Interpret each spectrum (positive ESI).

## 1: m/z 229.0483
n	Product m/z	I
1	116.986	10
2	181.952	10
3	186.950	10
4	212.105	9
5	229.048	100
The ion is C11H10NaO4+. This ion alone may not settle the call. Eluted at 4.2 min.

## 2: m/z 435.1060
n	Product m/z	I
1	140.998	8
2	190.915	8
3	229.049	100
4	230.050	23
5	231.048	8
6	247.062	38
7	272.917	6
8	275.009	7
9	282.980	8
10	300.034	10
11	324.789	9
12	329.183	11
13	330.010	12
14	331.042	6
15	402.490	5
The ion is C22H20NaO8+. A better scan would help confirm this. Confidence 0.97. Eluted at 4.2 min.
Peak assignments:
- 229.049 C13H9O4+

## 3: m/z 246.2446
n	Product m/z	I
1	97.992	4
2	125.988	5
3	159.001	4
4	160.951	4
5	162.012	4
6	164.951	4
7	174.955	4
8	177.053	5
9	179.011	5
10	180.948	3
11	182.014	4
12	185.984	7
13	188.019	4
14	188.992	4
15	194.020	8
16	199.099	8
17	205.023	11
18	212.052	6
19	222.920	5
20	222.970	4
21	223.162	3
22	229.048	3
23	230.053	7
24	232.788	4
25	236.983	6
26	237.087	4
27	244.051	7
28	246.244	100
Ion formula probably C14H32NO2+. A better scan would help confirm this. Eluted at 4.2 min.

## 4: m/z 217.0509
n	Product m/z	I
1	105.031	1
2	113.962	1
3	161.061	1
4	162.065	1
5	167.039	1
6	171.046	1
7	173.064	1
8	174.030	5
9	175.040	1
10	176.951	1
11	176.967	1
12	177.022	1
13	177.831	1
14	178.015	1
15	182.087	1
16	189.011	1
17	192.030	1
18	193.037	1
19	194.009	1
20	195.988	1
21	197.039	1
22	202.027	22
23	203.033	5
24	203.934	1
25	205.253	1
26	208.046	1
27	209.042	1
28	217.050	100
The ion is C12H9O4+. A better scan would help confirm this. Eluted at 4.4 min.

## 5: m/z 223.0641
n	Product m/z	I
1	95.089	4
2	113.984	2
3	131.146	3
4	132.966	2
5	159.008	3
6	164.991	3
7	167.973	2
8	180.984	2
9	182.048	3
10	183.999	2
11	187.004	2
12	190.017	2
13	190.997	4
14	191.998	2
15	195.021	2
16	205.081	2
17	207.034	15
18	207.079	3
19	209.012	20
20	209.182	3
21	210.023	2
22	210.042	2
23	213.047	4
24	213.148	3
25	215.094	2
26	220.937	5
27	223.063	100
Reads as siloxane background ion. A better scan would help confirm this. Confidence 0.93. Eluted at 4.8 min.

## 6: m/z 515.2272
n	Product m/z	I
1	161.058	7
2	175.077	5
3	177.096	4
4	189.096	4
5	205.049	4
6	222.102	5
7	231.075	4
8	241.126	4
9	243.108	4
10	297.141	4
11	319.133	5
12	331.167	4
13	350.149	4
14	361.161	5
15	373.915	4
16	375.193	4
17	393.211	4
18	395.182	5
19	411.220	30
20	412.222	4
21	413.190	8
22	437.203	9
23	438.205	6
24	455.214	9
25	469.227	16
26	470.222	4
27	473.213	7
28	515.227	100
Ion formula probably C28H35O9+. Eluted at 5.3 min.

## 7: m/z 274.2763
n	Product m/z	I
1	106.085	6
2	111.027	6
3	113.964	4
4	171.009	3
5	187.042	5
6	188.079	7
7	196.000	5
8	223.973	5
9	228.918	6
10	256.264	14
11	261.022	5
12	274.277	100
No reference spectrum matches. No formula scored well. Mass differences fit H2O to 256.264. Eluted at 5.3 min.

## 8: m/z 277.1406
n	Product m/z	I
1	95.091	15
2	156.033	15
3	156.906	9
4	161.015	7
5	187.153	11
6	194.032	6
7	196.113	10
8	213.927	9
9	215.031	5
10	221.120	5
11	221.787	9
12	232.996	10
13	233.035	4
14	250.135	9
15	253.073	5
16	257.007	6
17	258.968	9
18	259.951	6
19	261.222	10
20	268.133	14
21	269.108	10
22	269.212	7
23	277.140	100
Ion formula probably C16H21O4+. Possibly formed in the source. Eluted at 7.0 min.

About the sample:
Organism: Citrus medica
Mass spectrometer: maXis 4G
Strain: Citron
Material: leaf
Extract: ethanol
Study: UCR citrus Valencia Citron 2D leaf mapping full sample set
